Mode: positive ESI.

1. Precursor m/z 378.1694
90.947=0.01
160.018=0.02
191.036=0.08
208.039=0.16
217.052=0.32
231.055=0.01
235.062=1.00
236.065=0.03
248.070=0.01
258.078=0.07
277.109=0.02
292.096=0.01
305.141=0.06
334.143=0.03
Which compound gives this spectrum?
Probably not a sample metabolite as such: iron adduct ion, FeC16H34O6+. Estimated probability 0.83. Elutes at 6.8 min.

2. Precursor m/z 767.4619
68.961=0.02
87.044=0.24 "C4H7O2+"
89.059=1.00 "C4H9O2+ (piece *CCOCCO)"
107.070=0.08 "C4H11O3+ (piece *OCCOCCO)"
117.090=0.03
120.945=0.01
131.069=0.03
133.086=0.42 "C6H13O3+ (piece *CCOCCOCCO)"
177.110=0.03
182.831=0.02
218.103=0.02
261.881=0.01
613.621=0.02
635.833=0.02
Best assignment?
Likely HO-PEG17-OH, OCCOCCOCCOCCOCCOCCOCCOCCOCCOCCOCCOCCOCCOCCOCCOCCOCCO (C34H70O18, [M+H]+). Class: Organooxygen compounds. Estimated probability 0.80. Elutes at 8.3 min.
Ranked candidates for C34H70O18 [M+H]+: HO-PEG17-OH, OCCOCCOCCOCCOCCOCCOCCOCCOCCOCCOCCOCCOCCOCCOCCOCCOCCO 80%; something else 20%

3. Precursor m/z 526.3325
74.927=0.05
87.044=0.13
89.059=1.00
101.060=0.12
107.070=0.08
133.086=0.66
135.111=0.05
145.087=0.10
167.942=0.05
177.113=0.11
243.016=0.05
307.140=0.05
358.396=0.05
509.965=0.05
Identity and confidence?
Fragments with one fitting formula: 133.086 C6H13O3+, 107.070 C4H11O3+, 101.060 C5H9O2+, 89.059 C4H9O2+, 87.044 C4H7O2+. No formula scored well. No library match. Elutes at 8.8 min.

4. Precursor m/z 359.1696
83.049=0.15 "C5H7O+"
83.085=0.77 "C6H11+"
101.060=0.81 "C5H9O2+"
111.044=0.36 "C6H7O2+"
111.080=0.56 "C7H11O+"
129.054=1.00 "C6H9O3+"
129.091=0.21 "C7H13O2+"
147.065=0.30 "C6H11O4+"
157.086=0.40 "C8H13O3+"
175.096=0.54 "C8H15O4+"
191.106=0.24 "C12H15O2+"
192.110=0.19
287.148=0.16 "C14H23O6+ (C3H4O2 lost)"
313.143=0.14
Annotation?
Best ion formula, uncertain: C17H27O8+. Estimated probability 0.78. Elutes at 9.3 min.

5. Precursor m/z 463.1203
66.030=0.03
84.077=0.03
86.945=0.03
124.849=0.04
184.793=0.03
194.977=0.03
302.376=0.03
311.697=0.04
347.110=0.05 "C16H20NaO7+"
365.120=1.00 "C16H22NaO8+ (C4H2O3 lost)"
375.067=0.05 "C16H16NaO9+ (C4H8O2 lost)"
463.120=0.74 "C20H24NaO11+ (precursor)"
What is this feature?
C20H24NaO11+; most likely C20H24O11 as [M+Na]+. No structure assigned. Class: Carboxylic acids and derivatives. A better scan would help confirm this. Estimated probability 0.89. Elutes at 9.6 min.
Ranked candidates for C20H24O11 [M+Na]+: O=C(O)C=CC(=O)OCCOCCOC(=O)c1ccccc1C(=O)OCCOCCO (in silico) 10%; something else 90%

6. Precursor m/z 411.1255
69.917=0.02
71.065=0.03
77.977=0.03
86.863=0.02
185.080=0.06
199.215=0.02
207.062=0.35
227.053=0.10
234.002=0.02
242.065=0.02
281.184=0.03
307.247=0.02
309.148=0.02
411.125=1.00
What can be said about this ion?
No formula scored well. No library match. Elutes at 9.9 min.

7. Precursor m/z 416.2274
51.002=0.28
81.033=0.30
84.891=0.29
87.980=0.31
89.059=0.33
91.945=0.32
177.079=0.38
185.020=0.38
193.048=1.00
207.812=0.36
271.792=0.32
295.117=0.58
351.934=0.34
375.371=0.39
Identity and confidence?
Best ion formula, uncertain: C20H34NO8+. A better scan would help confirm this. Elutes at 10.2 min.

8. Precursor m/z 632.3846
87.043=0.04
89.059=0.16 "C4H9O2+"
106.114=0.03
111.079=0.03
125.901=0.03
133.084=0.06
201.112=1.00 "C10H17O4+"
240.106=0.03
245.138=0.23 "C12H21O5+"
289.161=0.09
431.287=0.03
496.464=0.03
503.684=0.03
557.545=0.03
Which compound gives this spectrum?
C28H58NO14+; most likely C28H54O14 as [M+NH4]+. No structure assigned. A better scan would help confirm this. Estimated probability 0.92. Elutes at 10.3 min.
Ranked candidates for C28H54O14 [M+NH4]+: O=C(CCCCCCC(=O)OCCOCCOCCOCCOCCO)OCCOCCOCCOCCOCCO (in silico) 12%; O=C(O)CCCCCCC(=O)OCCOCCOCCOCCOCCOCCOCCOCCOCCOCCO (in silico) 5%; something else 83%

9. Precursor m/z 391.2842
54.011=0.03
93.989=0.04
116.835=0.03
121.064=0.04
147.117=0.04
149.023=1.00 "C8H5O3+"
187.036=0.03
203.954=0.03
208.003=0.03
256.976=0.06
263.949=0.13
279.800=0.04
300.670=0.04
339.982=0.08
Identity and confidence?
Tentatively Diisooctyl phthalate, CC(C)CCCCCOC(=O)c1ccccc1C(=O)OCCCCCC(C)C or a related isomer (C24H38O4, [M+H]+). Estimated probability 0.60. Elutes at 10.5 min.
Ranked candidates for C24H38O4 [M+H]+: Dioctyl Phthalate, CCCCCCCCOC(=O)c1ccccc1C(=O)OCCCCCCCC 7%; Diisooctyl phthalate, CC(C)CCCCCOC(=O)c1ccccc1C(=O)OCCCCCC(C)C 6%; something else 87%

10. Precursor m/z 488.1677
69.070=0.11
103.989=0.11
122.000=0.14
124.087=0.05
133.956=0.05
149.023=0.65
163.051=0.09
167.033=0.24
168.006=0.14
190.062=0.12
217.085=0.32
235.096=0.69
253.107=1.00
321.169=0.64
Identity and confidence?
Fragments with one fitting formula: 124.087 C6H10N3+, 69.070 C5H9+. Formula candidates: C23H31KNO8+, score 0.10. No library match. Elutes at 11.0 min.

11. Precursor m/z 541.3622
152.143=0.01 "C10H18N+"
177.091=0.01 "C11H13O2+"
208.169=0.01 "C13H22NO+"
244.169=0.01 "C16H22NO+"
248.201=0.02 "C16H26NO+"
451.294=0.02 "C28H39N2O3+ (C4H10O2 lost)"
469.305=0.02 "C28H41N2O4+ (C4H8O lost)"
471.321=0.04 "C28H43N2O4+ (C4H6O lost)"
495.314=0.01
497.370=0.02
499.315=0.02 "C29H43N2O5+ (C3H6 lost)"
523.352=0.18 "C32H47N2O4+ (H2O lost)"
524.356=0.03
541.362=1.00 "C32H49N2O5+ (precursor)"
What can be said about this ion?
C32H49N2O5+; most likely C32H48N2O5 as [M+H]+. No structure assigned. Estimated probability 0.80. Elutes at 11.3 min.

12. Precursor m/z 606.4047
87.044=1.00 "C4H7O2+"
89.059=0.68 "C4H9O2+"
103.075=0.31 "C5H11O2+"
122.095=0.13
131.069=0.17 "C6H11O3+"
133.086=0.31 "C6H13O3+"
148.188=0.07
175.095=0.12
177.866=0.07
182.116=0.07 "C10H16NO2+"
282.227=0.06
390.872=0.06
458.200=0.09
537.098=0.07
Best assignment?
Best ion formula, uncertain: C27H60NO13+. This spectrum alone may not be enough to confirm it. Estimated probability 0.62. Elutes at 11.4 min.

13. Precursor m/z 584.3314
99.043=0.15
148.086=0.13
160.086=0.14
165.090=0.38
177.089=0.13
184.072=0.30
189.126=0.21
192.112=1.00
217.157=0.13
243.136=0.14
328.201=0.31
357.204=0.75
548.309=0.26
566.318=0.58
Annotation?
Mass differences fit 2 H2O to 548.309. Fragments with one fitting formula: 160.086 C9H10N3+. No formula scored well. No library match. Elutes at 11.4 min.

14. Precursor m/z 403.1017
54.065=0.06
61.939=0.06
100.932=0.06
113.979=0.07
147.829=0.07
149.023=1.00 "C8H5O3+"
193.049=0.97 "C10H9O4+"
319.747=0.08
331.170=0.07
341.064=0.29 "C18H13O7+ (C2H6O2 lost)"
354.731=0.07
355.008=0.07
355.048=0.06
377.893=0.07
What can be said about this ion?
C20H19O9+; most likely C20H18O9 as [M+H]+. No structure assigned. A better scan would help confirm this. Estimated probability 0.75. Elutes at 11.6 min.
Ranked candidates for C20H18O9 [M+H]+: O=C(O)c1ccc(C(=O)OCCOC(=O)c2ccc(C(=O)OCCO)cc2)cc1 28%; O=C(O)c1ccccc1C(=O)OCCOCCOC(=O)c1ccccc1C(=O)O 15%; something else 57%

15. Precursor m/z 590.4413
93.069=0.06 "C7H9+"
95.085=0.16 "C7H11+"
107.085=0.07 "C8H11+"
109.101=0.07 "C8H13+"
121.101=0.16 "C9H13+"
123.080=0.09 "C8H11O+"
139.111=0.07 "C9H15O+"
156.138=0.07 "C9H18NO+"
200.164=0.62 "C11H22NO2+"
220.169=0.11 "C14H22NO+"
230.176=0.25 "C12H24NO3+"
238.180=0.09 "C14H24NO2+"
256.190=0.12 "C14H26NO3+"
274.201=1.00 "C14H28NO4+"
What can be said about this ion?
Best ion formula, uncertain: C35H60NO6+. Estimated probability 0.84. Elutes at 12.3 min.

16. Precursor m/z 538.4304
132.102=0.02
138.102=0.02
146.117=0.03
238.252=0.03
240.267=0.03
256.263=0.78 "C16H34NO+"
300.289=1.00 "C18H38NO2+"
344.315=0.28 "C20H42NO3+"
388.342=0.26 "C22H46NO4+"
414.098=0.02
432.368=0.11 "C24H50NO5+"
476.394=0.20 "C26H54NO6+ (C2H6O2 lost)"
520.420=0.10 "C28H58NO7+ (H2O lost)"
538.430=0.46 "C28H60NO8+ (precursor)"
Identity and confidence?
Best ion formula, uncertain: C28H60NO8+. Estimated probability 0.69. Elutes at 13.1 min.
Ranked candidates for C28H59NO8 [M+H]+: CCCCCCCCCCCCN(CCOCCOCCOCCO)CCOCCOCCOCCO 20%; CCCCCCCCCCCCN(CCOCCO)CCOCCOCCOCCOCCOCCO (in silico) 6%; something else 74%

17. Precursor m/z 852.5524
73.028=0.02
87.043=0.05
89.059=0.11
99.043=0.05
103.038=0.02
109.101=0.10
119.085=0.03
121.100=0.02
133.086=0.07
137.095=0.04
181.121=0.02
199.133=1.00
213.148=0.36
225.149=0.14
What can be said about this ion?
Fragments with one fitting formula: 133.086 C6H13O3+, 109.101 C8H13+, 89.059 C4H9O2+. No formula scored well. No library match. Elutes at 14.3 min.

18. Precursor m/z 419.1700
69.070=0.18 "C5H9+"
82.985=0.02
99.007=0.03
117.018=0.03
149.023=1.00 "C8H5O3+"
152.019=0.02
167.034=0.11 "C8H7O4+"
185.080=0.04 "C9H13O4+"
235.096=0.28 "C13H15O4+"
255.156=0.04
260.854=0.03
289.299=0.02
366.295=0.02
379.720=0.02
Which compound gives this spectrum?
Best ion formula, uncertain: C22H27O8+. Estimated probability 0.66. Elutes at 14.8 min.

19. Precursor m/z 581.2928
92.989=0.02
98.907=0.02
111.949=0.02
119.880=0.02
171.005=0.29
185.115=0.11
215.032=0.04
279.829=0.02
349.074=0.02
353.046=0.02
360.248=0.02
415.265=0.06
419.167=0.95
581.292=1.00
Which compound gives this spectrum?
Formula candidates: C28H46NaO11+, score 0.61. The first would be C28H46O11 as [M+Na]+. Assuming C28H46NaO11+: peaks explained: 419.167 C20H28NaO8+, 415.265 C20H40NaO7+, 215.032 C10H8NaO4+, 185.115 C8H18NaO3+. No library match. Elutes at 18.1 min.

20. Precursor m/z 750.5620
95.086=0.01 "C7H11+"
107.085=0.01 "C8H11+"
126.055=0.02 "C6H8NO2+"
137.133=0.01 "C10H17+"
149.132=0.01 "C11H17+"
163.148=0.02 "C12H19+"
169.061=0.02 "C7H9N2O3+"
180.086=0.02 "C6H14NO5+"
187.071=0.11 "C7H11N2O4+"
204.099=0.01
222.109=0.04
229.083=0.02
264.120=0.02
750.562=1.00 "C42H76N3O8+ (precursor)"
What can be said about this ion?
Tentatively bacteriohopane-,32,33,34-triol-35-cyclitolguanine, CC(CCC(O)C(O)C(O)COC1C(N=C(N)N)C(O)C(O)C1(O)CO)C1CCC2(C)C1CCC1(C)C2CCC2C3(C)CCCC(C)(C)C3CCC21C or a related isomer (C42H75N3O8, [M+H]+). Class: Prenol lipids. Estimated probability 0.52. Elutes at 18.6 min.
Ranked candidates for C42H75N3O8 [M+H]+: bacteriohopane-,32,33,34-triol-35-cyclitolguanine, CC(CCC(O)C(O)C(O)COC1C(N=C(N)N)C(O)C(O)C1(O)CO)C1CCC2(C)C1CCC1(C)C2CCC2C3(C)CCCC(C)(C)C3CCC21C 43%; something else 57%

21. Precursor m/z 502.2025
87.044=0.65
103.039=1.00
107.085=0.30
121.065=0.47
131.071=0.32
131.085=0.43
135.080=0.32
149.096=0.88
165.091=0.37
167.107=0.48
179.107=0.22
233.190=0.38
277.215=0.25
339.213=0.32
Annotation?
Fragments with one fitting formula: 167.107 C10H15O2+, 165.091 C10H13O2+, 149.096 C10H13O+, 135.080 C9H11O+, 131.085 C10H11+, 121.065 C8H9O+, 107.085 C8H11+, 103.039 C4H7O3+, 87.044 C4H7O2+. No formula scored well. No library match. Elutes at 18.8 min.

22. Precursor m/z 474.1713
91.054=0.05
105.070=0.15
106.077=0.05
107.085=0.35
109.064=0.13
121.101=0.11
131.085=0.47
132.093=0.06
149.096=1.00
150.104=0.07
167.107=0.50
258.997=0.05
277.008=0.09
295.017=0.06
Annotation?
Fragments with one fitting formula: 167.107 C10H15O2+, 149.096 C10H13O+, 131.085 C10H11+, 121.101 C9H13+, 109.064 C7H9O+, 107.085 C8H11+, 105.070 C8H9+, 91.054 C7H7+. No formula scored well. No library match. Elutes at 18.8 min.

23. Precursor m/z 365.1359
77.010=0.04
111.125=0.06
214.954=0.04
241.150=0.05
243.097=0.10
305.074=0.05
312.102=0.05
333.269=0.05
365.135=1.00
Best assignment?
Best ion formula, uncertain: C20H22NaO5+. A better scan would help confirm this. Elutes at 19.0 min.

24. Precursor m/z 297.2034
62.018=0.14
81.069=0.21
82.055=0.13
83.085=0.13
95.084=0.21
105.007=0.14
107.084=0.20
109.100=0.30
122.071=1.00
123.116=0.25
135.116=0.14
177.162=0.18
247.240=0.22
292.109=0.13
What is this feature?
Fragments with one fitting formula: 122.071 C6H8N3+, 81.069 C6H9+. No formula scored well. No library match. Elutes at 19.3 min.

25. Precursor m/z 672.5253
57.070=0.07 "C4H9+"
59.049=1.00 "C3H7O+"
66.929=0.05
87.882=0.05
92.091=0.05
101.854=0.06
108.999=0.05
115.111=0.14 "C7H15O+"
117.091=0.27 "C6H13O2+"
173.154=0.24
174.805=0.05
272.101=0.06
317.654=0.05
343.926=0.05
What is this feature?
Best ion formula, uncertain: C34H74NO11+. This ion alone may not settle the call. Estimated probability 0.55. Elutes at 20.1 min.

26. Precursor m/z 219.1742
56.026=0.02
64.992=0.02
99.074=0.02
135.115=0.02
160.075=0.02
163.075=0.02
173.096=0.02
173.133=0.02 "C13H17+ (C2H6O lost)"
203.142=0.12 "C14H19O+ (CH4 lost)"
204.092=0.02
212.852=0.02
219.174=1.00 "C15H23O+ (precursor)"
Annotation?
Best ion formula, uncertain: C15H23O+. Estimated probability 0.83. Elutes at 20.5 min.

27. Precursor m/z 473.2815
51.900=0.02
57.069=0.03
133.025=0.02
149.987=0.02
156.970=0.02
160.158=0.02
223.803=0.02
249.030=0.07 "C12H10O4P+"
305.094=0.48 "C16H18O4P+"
361.156=1.00 "C20H26O4P+"
379.163=0.04
401.332=0.02
413.059=0.02
417.217=0.15
Best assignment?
C28H42O4P+; most likely C28H41O4P as [M+H]+. No structure assigned. Class: Organic phosphoric acids and derivatives. Estimated probability 0.80. Elutes at 21.0 min.
Ranked candidates for C28H41O4P [M+H]+: CC(C)(C)c1cc2c(c(C(C)(C)C)c1)OP(=O)(O)Oc1c-2cc(C(C)(C)C)cc1C(C)(C)C 49%; something else 51%

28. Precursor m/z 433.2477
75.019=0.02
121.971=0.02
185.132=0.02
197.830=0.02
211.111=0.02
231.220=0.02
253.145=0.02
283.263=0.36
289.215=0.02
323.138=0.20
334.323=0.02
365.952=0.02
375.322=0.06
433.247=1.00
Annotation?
Formula candidates: C19H37N4O5S+, score 0.08. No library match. Elutes at 21.2 min.

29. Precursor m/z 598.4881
57.070=0.11 "C4H9+"
71.085=0.25 "C5H11+"
85.101=0.31 "C6H13+"
89.059=1.00
133.086=0.59
147.994=0.05
177.112=0.09
183.104=0.05
220.806=0.05
227.222=0.05
351.861=0.05
381.161=0.05
396.720=0.06
525.488=0.05
Annotation?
Tentatively CCCCCCCCCCCCCCCOCCOCCOCCOCCOCCOCCOCCOCCO or a related isomer (C31H64O9, [M+NH4]+). Class: Organooxygen compounds. Estimated probability 0.61. Elutes at 21.2 min.
Ranked candidates for C31H64O9 [M+NH4]+: CCCCCCCCCCCCCCCOCCOCCOCCOCCOCCOCCOCCOCCO 61%; something else 39%

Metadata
Source given for the study: environmental samples
Acquired on: Q Exactive
Preparation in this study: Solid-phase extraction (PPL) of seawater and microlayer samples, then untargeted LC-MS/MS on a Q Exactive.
Run details: extract: solid-phase extraction (PPL); material: sea surface microlayer; setting: seaspray mesocosm
Study: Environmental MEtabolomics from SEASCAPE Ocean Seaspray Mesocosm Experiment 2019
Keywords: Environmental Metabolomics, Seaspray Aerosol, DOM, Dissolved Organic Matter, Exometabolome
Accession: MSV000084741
